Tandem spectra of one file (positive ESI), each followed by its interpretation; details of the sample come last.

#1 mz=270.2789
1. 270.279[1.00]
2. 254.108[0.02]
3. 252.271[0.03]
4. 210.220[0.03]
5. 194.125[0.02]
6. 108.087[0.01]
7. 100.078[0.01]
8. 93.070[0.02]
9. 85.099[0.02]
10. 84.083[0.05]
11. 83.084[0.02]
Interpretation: Ion formula probably C17H36NO+. tR 8.1 min.

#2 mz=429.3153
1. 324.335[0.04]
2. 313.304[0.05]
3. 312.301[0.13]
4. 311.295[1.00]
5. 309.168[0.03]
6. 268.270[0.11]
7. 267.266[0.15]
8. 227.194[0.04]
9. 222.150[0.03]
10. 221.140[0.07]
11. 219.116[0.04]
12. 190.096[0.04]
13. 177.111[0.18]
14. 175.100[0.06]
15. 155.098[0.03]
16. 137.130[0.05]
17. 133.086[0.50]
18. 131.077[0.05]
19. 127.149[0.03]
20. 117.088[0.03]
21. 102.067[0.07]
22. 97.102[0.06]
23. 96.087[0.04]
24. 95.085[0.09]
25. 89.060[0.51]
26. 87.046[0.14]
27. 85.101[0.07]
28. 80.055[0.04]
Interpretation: Fragments with one fitting formula: 97.102 C7H13+, 95.085 C7H11+, 89.060 C4H9O2+, 85.101 C6H13+. tR 8.0 min.

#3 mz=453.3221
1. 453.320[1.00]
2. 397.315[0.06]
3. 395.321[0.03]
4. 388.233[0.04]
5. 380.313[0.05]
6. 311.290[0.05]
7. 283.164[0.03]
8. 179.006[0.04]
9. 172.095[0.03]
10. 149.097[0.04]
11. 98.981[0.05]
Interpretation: Ion formula probably C26H45O6+. A better scan would help confirm this. tR 8.0 min.

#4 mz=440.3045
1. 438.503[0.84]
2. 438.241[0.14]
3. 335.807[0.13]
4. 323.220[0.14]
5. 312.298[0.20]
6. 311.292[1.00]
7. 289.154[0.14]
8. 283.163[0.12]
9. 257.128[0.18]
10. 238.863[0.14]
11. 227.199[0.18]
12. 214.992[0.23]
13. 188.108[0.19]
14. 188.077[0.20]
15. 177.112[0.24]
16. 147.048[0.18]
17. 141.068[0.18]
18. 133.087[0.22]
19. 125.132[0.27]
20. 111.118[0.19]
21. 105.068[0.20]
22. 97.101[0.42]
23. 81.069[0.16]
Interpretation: Fragments with one fitting formula: 125.132 C9H17+, 97.101 C7H13+. tR 7.9 min.

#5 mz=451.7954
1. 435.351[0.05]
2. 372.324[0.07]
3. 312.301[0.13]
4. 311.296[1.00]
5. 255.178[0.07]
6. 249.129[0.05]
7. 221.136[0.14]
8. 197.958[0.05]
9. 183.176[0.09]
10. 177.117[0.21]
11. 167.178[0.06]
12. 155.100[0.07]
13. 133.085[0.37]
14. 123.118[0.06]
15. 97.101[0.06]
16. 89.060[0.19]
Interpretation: Fragments with one fitting formula: 97.101 C7H13+, 89.060 C4H9O2+. tR 8.0 min.

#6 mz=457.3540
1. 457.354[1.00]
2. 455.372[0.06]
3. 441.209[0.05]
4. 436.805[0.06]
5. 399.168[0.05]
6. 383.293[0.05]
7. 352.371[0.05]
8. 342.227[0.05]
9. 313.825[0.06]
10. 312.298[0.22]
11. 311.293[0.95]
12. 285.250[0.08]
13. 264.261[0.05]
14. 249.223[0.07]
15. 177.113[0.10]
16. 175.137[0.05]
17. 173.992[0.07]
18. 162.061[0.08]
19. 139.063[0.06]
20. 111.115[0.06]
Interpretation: Ion formula probably C26H49O6+. A better scan would help confirm this. (p = 0.88). tR 8.1 min.
Fragment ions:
- m/z 311.293 C20H39O2+
- m/z 457.354 C26H49O6+ precursor

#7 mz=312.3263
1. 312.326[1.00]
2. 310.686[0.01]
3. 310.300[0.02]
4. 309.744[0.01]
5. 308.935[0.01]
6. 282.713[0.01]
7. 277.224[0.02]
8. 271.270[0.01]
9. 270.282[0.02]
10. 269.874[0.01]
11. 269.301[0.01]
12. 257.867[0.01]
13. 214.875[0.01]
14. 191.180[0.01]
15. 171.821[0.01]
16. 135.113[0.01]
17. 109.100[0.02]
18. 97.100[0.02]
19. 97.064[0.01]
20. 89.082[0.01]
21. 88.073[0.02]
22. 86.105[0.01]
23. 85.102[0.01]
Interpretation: Ion formula probably C20H42NO+. tR 8.0 min.

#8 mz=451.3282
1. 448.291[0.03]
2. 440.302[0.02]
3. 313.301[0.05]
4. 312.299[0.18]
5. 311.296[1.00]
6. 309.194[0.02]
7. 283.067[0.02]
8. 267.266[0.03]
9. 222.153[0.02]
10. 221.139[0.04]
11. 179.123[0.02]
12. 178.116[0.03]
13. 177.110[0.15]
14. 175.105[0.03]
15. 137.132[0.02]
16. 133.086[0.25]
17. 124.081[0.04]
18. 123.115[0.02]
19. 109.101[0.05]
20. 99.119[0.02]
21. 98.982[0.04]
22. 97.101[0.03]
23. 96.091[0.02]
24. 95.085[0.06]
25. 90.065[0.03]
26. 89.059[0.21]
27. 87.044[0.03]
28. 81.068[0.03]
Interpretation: Fragments with one fitting formula: 95.085 C7H11+, 89.059 C4H9O2+. tR 7.9 min.

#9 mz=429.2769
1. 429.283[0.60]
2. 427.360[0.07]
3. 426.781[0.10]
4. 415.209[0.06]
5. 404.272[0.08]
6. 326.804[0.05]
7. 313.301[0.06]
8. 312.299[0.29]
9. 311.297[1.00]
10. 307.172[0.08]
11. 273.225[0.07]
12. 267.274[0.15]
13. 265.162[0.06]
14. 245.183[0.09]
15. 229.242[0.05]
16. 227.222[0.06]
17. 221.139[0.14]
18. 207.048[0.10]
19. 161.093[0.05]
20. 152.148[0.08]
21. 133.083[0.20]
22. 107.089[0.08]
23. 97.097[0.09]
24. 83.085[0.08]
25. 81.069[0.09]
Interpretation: Fragments with one fitting formula: 83.085 C6H11+, 81.069 C6H9+. tR 8.0 min.

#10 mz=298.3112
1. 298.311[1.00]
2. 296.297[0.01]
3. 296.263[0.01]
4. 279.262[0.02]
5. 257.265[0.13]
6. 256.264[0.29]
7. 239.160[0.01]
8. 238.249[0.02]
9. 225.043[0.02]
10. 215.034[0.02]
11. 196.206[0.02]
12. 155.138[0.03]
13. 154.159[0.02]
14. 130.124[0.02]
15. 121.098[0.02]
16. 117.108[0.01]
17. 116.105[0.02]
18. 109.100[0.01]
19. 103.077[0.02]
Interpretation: C19H40NO+; most likely C19H39NO as [M+H]+. No structure assigned. A better scan would help confirm this. (p = 0.79). tR 7.9 min.
Fragment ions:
- m/z 109.100 C8H13+
- m/z 154.159 C10H20N+
- m/z 196.206 C13H26N+
- m/z 256.264 C16H34NO+ loss of C3H6
- m/z 298.311 C19H40NO+ precursor

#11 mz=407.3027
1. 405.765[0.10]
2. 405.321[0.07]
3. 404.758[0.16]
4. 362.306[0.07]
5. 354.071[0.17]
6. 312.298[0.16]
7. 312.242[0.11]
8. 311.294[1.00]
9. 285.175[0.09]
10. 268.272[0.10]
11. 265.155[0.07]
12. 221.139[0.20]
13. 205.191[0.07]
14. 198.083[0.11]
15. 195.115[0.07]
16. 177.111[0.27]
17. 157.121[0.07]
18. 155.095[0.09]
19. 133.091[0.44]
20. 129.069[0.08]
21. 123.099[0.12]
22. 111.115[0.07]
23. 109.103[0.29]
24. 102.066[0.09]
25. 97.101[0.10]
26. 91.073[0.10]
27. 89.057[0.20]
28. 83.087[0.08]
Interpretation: Ion formula probably C21H43O7+. A better scan would help confirm this. Much of the strong signal is not assigned to this ion. tR 8.0 min.

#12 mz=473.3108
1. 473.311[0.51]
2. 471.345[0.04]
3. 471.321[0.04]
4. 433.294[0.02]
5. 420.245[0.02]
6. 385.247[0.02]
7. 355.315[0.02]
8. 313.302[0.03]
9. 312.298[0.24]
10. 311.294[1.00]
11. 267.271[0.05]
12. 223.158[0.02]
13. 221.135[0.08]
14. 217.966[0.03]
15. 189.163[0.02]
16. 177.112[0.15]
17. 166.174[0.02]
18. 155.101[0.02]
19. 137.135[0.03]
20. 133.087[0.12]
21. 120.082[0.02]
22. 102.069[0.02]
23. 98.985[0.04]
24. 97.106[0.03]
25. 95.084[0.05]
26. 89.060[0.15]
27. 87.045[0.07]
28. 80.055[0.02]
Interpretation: Ion formula probably C25H45O8+. A better scan would help confirm this. (p = 0.70). tR 7.9 min.
Fragment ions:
- m/z 89.060 C4H9O2+
- m/z 177.112 C8H17O4+
- m/z 311.294 C20H39O2+
- m/z 473.311 C25H45O8+ precursor

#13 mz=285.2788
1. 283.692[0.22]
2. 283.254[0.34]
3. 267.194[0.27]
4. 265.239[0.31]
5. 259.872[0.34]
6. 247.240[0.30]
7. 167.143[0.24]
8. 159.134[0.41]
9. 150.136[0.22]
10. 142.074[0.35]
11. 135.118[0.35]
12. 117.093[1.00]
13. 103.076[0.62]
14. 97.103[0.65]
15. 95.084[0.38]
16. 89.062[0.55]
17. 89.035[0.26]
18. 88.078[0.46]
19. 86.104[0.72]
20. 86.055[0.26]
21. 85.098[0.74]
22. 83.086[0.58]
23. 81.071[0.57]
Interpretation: Fragments with one fitting formula: 103.076 C5H11O2+, 83.086 C6H11+. tR 8.2 min.

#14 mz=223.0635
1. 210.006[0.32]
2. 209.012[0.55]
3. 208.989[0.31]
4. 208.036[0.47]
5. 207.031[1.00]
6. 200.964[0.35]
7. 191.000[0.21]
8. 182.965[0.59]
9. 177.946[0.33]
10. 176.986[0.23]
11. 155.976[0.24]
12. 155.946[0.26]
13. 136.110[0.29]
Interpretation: Likely siloxane background ion. A better scan would help confirm this. (p = 0.93). tR 8.1 min.

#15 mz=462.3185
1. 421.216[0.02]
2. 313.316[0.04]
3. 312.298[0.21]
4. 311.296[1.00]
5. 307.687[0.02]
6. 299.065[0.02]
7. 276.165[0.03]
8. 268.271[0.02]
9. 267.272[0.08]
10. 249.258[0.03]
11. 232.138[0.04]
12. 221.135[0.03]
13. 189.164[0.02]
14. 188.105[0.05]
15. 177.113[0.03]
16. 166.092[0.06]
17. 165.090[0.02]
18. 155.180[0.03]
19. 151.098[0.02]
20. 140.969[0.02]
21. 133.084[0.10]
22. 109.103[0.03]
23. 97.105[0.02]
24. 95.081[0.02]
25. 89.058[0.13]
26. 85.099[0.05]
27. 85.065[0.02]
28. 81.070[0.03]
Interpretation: Ion formula probably C27H44NO5+. A better scan would help confirm this. (p = 0.81). tR 7.9 min.
Chance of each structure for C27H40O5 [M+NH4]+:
- Nummularogenin, CC1CCC2(OC1)OC1CC3C4CCC5CC(O)C(=O)CC5(C)C4CC(=O)C3(C)C1C2C (0.07)
- CC1CCC2(OC1)OC1CC3C4CCC5CC(O)CCC5(C)C4C(=O)C(=O)C3(C)C1C2C (0.06)
- Kammogenin, CC1CCC2(OC1)OC1CC3C4CC=C5CC(O)C(O)CC5(C)C4CC(=O)C3(C)C1C2C (0.05)
- CC1COC2(OC3CC4C5CCC6CC(O)CCC6(C)C5CC(=O)C4(C)C3C2C)C(=O)C1 (0.03)
- none of these (0.79)
Fragment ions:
- m/z 311.296 C20H39O2+

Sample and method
Species: Homo sapiens
MS platform: maXis impact HD
Study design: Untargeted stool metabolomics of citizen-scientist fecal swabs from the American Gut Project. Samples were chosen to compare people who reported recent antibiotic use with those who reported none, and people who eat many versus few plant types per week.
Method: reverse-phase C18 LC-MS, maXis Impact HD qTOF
Extract: 90% ethanol-water
Material: stool (fecal swab)
Project: American Gut Phase 1 - Metabolomics
Keywords: human, stool, fecal, metabolome
